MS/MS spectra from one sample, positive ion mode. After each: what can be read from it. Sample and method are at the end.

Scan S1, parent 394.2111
65.891 11
98.099 12
118.065 12 = C8H8N+
124.993 12
127.004 10
130.069 11
136.109 16 = C4H14N3O2+
147.118 11
154.122 48 = C9H16NO+
155.031 10 = C5H5N3O3+•
156.969 11
163.077 12
172.134 29 = C9H18NO2+
177.110 11
194.038 11
195.090 72 = C13H11N2+
209.076 22
212.122 18
214.102 12
215.107 11 = C14H15O2+
216.892 11
223.096 16
238.122 11 = C16H16NO+
240.938 14
248.165 23 = C15H22NO2+
249.115 15 = C17H15NO+•
252.110 11 = C15H14N3O+
279.153 24
279.197 12 = C20H25N+•
287.947 13
321.124 11 = C19H17N2O3+ (C4H11N lost)
335.185 11 = C22H25NO2+•
358.109 13
376.188 13
392.226 15
394.214 100 = C23H28N3O3+ (precursor)
Tentative composition C23H28N3O3+. Estimated probability 0.51. Retention 3.2 min.

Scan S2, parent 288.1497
92.049 4
168.080 2
195.091 100 = C13H11N2+ (C6H7N lost)
196.094 13
288.148 17 = C19H18N3+ (precursor)
[M+H]+ of C19H17N3; best candidate, uncertain: Triphenylguanidine, c1ccc(N=C(Nc2ccccc2)Nc2ccccc2)cc1. Estimated probability 0.65. Retention 3.2 min.
Ranked candidates for C19H17N3 [M+H]+: Triphenylguanidine, c1ccc(N=C(Nc2ccccc2)Nc2ccccc2)cc1: 0.65 | none of these: 0.35

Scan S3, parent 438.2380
94.063 1
106.063 2
119.060 5 = C7H7N2+
125.094 1
132.081 1
134.060 9 = C8H8NO+
148.074 1
150.091 1
153.128 1
163.108 1
166.124 1
182.154 1
184.133 3 = C10H18NO2+
195.091 12 = C13H11N2+
202.144 1
210.148 3 = C12H20NO2+
212.118 38 = C13H14N3+
213.121 6
214.125 1
228.158 2 = C12H22NO3+
250.132 2 = C16H16N3+
251.133 1
258.188 1
260.165 1
264.109 1
265.118 1
266.129 17 = C16H16N3O+
267.131 2
284.167 1
286.177 1
303.169 1
402.220 1
420.227 5 = C25H30N3O3+ (H2O lost)
421.227 2
436.224 1
438.238 100 = C25H32N3O4+ (precursor)
Tentative composition C25H32N3O4+. Estimated probability 0.50. Retention 3.1 min.

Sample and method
Species: Homo sapiens
Instrument: maXis
Sample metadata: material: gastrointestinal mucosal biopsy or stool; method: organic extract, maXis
Project: Human dataset
Tags: Human, Gastrointestinal tract
